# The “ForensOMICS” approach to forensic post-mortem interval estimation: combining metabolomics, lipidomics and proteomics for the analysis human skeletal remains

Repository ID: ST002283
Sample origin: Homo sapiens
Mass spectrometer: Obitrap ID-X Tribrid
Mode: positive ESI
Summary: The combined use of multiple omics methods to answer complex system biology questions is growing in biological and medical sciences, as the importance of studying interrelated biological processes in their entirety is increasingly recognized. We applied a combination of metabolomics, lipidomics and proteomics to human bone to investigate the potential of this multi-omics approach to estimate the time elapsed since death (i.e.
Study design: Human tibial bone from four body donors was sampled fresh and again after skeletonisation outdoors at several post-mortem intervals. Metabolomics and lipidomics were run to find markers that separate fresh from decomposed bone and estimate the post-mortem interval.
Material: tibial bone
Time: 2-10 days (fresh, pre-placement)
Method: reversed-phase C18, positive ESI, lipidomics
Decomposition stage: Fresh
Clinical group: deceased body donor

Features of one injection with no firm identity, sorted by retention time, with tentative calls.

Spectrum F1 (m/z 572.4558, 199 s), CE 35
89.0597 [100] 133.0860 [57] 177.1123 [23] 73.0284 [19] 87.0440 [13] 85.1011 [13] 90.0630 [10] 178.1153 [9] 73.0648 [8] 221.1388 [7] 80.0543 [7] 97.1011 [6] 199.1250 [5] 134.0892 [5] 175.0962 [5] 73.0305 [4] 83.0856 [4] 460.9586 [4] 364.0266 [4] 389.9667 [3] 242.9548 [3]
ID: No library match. Formula: undetermined. Fragments with one fitting formula: 97.1011 C7H13+, 89.0597 C4H9O2+, 87.0440 C4H7O2+, 85.1011 C6H13+, 73.0648 C4H9O+, 73.0284 C3H5O2+. Often a marker: 89.0597 (polyethylene glycol unit); isomers are possible. The spectrum may be mixed.

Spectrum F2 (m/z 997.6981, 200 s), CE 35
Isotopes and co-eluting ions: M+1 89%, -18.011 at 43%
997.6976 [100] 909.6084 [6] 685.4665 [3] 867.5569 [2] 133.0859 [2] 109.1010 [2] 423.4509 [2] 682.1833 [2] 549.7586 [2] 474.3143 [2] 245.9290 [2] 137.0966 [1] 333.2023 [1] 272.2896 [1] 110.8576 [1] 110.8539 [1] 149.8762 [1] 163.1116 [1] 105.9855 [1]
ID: Ion formula probably C50H102NaO17+. Another ion of the same compound would help confirm this.

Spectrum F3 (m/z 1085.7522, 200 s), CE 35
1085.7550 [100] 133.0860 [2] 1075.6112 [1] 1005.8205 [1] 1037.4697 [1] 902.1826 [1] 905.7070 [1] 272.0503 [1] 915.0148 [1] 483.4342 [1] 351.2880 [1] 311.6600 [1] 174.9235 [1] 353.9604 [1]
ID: Ion formula probably C54H110NaO19+. Another ion of the same compound would help confirm this.

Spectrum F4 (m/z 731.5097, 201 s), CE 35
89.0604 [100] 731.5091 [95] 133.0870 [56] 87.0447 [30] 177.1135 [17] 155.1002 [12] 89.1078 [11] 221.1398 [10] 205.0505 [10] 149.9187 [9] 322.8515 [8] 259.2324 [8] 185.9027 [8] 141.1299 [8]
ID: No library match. Formula: undetermined. Fragments with one fitting formula: 89.1078 C4H13N2+, 89.0604 C4H9O2+, 87.0447 C4H7O2+. Often a marker: 89.0604 (polyethylene glycol unit); isomers are possible.

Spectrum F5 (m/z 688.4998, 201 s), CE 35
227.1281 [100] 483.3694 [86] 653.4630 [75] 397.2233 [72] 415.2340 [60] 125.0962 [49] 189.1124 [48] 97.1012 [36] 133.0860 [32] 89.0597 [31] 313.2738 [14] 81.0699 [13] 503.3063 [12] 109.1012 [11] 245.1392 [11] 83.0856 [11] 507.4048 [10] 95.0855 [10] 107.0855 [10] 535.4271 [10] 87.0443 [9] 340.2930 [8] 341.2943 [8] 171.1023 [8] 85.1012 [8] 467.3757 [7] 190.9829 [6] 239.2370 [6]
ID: Ion formula probably C37H70NO10+. The spectrum may be mixed.
Annotated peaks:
- 81.0699: C6H9+
- 83.0856: C6H11+
- 85.1012: C6H13+
- 87.0443: C4H7O2+
- 95.0855: C7H11+
- 97.1012: C7H13+
- 107.0855: C8H11+
- 109.1012: C8H13+
- 125.0962: C8H13O+
- 171.1023: C9H15O3+
- 189.1124: C9H17O4+
- 190.9829: C5H3O8+
- 227.1281: C12H19O4+
- 239.2370: C16H31O+
- 245.1392: C12H21O5+
- 313.2738: C19H37O3+
- 415.2340: C21H35O8+
- 483.3694: C28H51O6+
- 507.4048: C31H55O5+
- 653.4630: C37H65O9+ loss of H2O + NH3

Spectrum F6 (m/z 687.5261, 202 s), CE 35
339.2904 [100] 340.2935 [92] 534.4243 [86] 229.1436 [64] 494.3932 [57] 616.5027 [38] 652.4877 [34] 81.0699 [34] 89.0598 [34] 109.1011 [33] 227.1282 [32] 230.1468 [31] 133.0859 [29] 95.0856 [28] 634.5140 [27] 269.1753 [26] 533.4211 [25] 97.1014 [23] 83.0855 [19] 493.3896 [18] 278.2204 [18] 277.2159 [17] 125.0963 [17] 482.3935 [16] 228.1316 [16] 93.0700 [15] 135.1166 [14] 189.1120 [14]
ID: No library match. Formula: undetermined. Neutral losses: H2O + NH3 to 652.4877. Fragments with one fitting formula: 125.0963 C8H13O+, 109.1011 C8H13+, 97.1014 C7H13+, 95.0856 C7H11+, 93.0700 C7H9+, 89.0598 C4H9O2+, 83.0855 C6H11+, 81.0699 C6H9+. Often a marker: 89.0598 (polyethylene glycol unit); isomers are possible. The spectrum may be mixed.

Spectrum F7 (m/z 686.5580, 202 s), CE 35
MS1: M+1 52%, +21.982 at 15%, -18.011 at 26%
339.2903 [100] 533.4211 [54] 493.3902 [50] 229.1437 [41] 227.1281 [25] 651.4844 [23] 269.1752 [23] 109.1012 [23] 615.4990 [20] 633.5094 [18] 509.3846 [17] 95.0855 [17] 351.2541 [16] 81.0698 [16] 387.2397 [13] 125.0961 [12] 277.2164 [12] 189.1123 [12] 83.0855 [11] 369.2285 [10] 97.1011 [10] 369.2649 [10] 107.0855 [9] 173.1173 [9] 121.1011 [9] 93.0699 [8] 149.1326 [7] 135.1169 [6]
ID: Ion formula probably C39H76NO8+.
Annotated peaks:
- 81.0698: C6H9+
- 83.0855: C6H11+
- 93.0699: C7H9+
- 95.0855: C7H11+
- 97.1011: C7H13+
- 107.0855: C8H11+
- 109.1012: C8H13+
- 125.0961: C8H13O+
- 149.1326: C11H17+
- 173.1173: C9H17O3+
- 189.1123: C9H17O4+
- 227.1281: C12H19O4+
- 229.1437: C12H21O4+
- 269.1752: C15H25O4+
- 277.2164: C18H29O2+
- 339.2903: C21H39O3+
- 351.2541: C21H35O4+
- 369.2285: C20H33O6+
- 369.2649: C21H37O5+
- 615.4990: C39H67O5+ loss of H9NO3
- 633.5094: C39H69O6+ loss of 2 H2O + NH3

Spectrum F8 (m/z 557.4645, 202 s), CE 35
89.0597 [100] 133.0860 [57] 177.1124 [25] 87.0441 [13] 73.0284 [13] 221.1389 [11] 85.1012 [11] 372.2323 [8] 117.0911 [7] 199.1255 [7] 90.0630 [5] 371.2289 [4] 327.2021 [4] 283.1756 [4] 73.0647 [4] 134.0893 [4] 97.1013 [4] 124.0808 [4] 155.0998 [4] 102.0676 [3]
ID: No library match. Formula: undetermined. Fragments with one fitting formula: 117.0911 C6H13O2+, 89.0597 C4H9O2+, 87.0441 C4H7O2+, 85.1012 C6H13+, 73.0284 C3H5O2+. Often a marker: 89.0597 (polyethylene glycol unit); isomers are possible. The spectrum may be mixed.

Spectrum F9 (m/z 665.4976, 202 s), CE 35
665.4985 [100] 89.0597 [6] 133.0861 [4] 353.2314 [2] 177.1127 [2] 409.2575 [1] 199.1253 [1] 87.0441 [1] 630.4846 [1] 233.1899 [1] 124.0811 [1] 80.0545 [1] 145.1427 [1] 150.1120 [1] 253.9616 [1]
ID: Ion formula probably C37H70NaO8+. Estimated probability 0.53. The spectrum may be mixed.
Annotated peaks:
- 87.0441: C4H7O2+
- 233.1899: C16H25O+
- 409.2575: C21H38NaO6+
- 665.4985: C37H70NaO8+ precursor

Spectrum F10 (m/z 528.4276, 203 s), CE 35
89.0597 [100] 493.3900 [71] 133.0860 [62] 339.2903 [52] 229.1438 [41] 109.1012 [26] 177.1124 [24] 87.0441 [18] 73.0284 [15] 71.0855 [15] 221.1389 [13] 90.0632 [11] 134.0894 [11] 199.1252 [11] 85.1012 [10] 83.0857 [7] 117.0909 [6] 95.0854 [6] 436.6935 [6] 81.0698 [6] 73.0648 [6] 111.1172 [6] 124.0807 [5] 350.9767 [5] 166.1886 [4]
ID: Ion formula probably C30H58NO6+. The spectrum may be mixed.
Annotated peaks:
- 71.0855: C5H11+
- 73.0284: C3H5O2+
- 73.0648: C4H9O+
- 81.0698: C6H9+
- 83.0857: C6H11+
- 85.1012: C6H13+
- 87.0441: C4H7O2+
- 95.0854: C7H11+
- 109.1012: C8H13+
- 111.1172: C8H15+
- 117.0909: C6H13O2+
- 229.1438: C12H21O4+
- 339.2903: C21H39O3+
- 493.3900: C30H53O5+ loss of H2O + NH3

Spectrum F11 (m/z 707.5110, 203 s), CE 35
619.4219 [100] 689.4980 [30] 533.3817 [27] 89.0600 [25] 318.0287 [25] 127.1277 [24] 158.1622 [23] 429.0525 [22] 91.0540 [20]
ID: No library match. Formula: undetermined. Neutral losses: H2O to 689.4980. Fragments with one fitting formula: 91.0540 C7H7+, 89.0600 C4H9O2+. Often a marker: 91.0540 (benzyl or tropylium), 89.0600 (polyethylene glycol unit); isomers are possible.

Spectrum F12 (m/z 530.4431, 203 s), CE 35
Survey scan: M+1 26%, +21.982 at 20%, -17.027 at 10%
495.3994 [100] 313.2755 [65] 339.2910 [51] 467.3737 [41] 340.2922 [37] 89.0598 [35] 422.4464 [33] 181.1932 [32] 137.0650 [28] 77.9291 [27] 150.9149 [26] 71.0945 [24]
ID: Ion formula probably C30H60NO6+. A better scan would help confirm this.

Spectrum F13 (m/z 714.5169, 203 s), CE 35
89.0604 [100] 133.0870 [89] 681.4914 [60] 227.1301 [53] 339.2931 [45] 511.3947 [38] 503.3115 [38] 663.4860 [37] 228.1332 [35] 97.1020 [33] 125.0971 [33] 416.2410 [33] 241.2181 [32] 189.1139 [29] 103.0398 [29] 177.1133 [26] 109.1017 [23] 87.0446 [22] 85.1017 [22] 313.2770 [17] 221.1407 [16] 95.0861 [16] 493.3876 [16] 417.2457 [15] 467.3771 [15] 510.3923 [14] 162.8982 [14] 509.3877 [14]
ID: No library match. Formula: undetermined. Fragments with one fitting formula: 109.1017 C8H13+, 95.0861 C7H11+, 89.0604 C4H9O2+, 87.0446 C4H7O2+, 85.1017 C6H13+. Often a marker: 89.0604 (polyethylene glycol unit); isomers are possible. The spectrum may be mixed.

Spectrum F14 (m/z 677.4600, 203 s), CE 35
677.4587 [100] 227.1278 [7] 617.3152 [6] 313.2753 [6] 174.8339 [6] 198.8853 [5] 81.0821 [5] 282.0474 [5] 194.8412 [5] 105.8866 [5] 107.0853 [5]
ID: Ion formula probably C37H66NaO9+. Another ion of the same compound would help confirm this.

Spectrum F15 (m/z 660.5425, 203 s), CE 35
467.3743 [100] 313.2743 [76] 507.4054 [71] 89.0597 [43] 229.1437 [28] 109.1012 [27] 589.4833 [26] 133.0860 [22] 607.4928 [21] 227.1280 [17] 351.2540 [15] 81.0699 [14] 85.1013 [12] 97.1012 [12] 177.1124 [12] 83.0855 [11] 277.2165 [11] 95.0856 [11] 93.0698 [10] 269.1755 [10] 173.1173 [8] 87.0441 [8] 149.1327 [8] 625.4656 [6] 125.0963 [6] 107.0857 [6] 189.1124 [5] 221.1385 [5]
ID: Ion formula probably C37H74NO8+. Estimated probability 0.69. The spectrum may be mixed.
Annotated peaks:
- 81.0699: C6H9+
- 83.0855: C6H11+
- 85.1013: C6H13+
- 87.0441: C4H7O2+
- 93.0698: C7H9+
- 95.0856: C7H11+
- 97.1012: C7H13+
- 107.0857: C8H11+
- 109.1012: C8H13+
- 125.0963: C8H13O+
- 149.1327: C11H17+
- 173.1173: C9H17O3+
- 189.1124: C9H17O4+
- 227.1280: C12H19O4+
- 229.1437: C12H21O4+
- 269.1755: C15H25O4+
- 277.2165: C18H29O2+
- 313.2743: C19H37O3+
- 351.2540: C21H35O4+
- 589.4833: C37H65O5+ loss of H9NO3
- 607.4928: C37H67O6+ loss of 2 H2O + NH3

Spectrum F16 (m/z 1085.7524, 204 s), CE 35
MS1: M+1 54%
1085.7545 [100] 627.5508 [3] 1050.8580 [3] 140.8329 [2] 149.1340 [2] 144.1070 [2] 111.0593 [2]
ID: Ion formula probably C54H110NaO19+. Another ion of the same compound would help confirm this.

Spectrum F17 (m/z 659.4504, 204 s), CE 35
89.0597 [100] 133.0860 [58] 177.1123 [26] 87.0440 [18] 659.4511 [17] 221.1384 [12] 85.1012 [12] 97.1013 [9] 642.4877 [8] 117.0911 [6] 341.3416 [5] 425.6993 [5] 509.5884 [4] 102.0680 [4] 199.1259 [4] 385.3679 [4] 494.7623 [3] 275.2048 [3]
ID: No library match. Formula candidates: C37H64NaO8+ 0.68. The first would be C37H64O8 as [M+Na]+. Assuming C37H64NaO8+: main product ions: 341.3416 C22H45O2+, 117.0911 C6H13O2+, 97.1013 C7H13+, 87.0440 C4H7O2+, 85.1012 C6H13+. The spectrum may be mixed.

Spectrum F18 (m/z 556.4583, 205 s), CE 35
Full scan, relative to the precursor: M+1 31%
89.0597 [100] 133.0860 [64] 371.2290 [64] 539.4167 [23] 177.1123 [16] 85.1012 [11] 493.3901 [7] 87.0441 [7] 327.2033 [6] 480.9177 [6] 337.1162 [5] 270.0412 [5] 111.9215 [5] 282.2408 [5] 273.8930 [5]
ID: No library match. Formula: undetermined. Fragments with one fitting formula: 89.0597 C4H9O2+, 87.0441 C4H7O2+, 85.1012 C6H13+. Often a marker: 89.0597 (polyethylene glycol unit); isomers are possible.

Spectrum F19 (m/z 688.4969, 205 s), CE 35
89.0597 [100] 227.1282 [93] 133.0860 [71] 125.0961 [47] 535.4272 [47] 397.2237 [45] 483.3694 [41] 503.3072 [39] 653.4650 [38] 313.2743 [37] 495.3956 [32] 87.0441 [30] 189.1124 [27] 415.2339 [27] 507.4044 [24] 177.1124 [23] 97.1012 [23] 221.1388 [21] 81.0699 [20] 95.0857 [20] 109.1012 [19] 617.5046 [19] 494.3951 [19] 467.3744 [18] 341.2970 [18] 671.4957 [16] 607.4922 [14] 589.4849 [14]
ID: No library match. Formula: undetermined. Fragments with one fitting formula: 125.0961 C8H13O+, 109.1012 C8H13+, 97.1012 C7H13+, 95.0857 C7H11+, 89.0597 C4H9O2+, 87.0441 C4H7O2+, 81.0699 C6H9+. Often a marker: 89.0597 (polyethylene glycol unit); isomers are possible. The spectrum may be mixed.
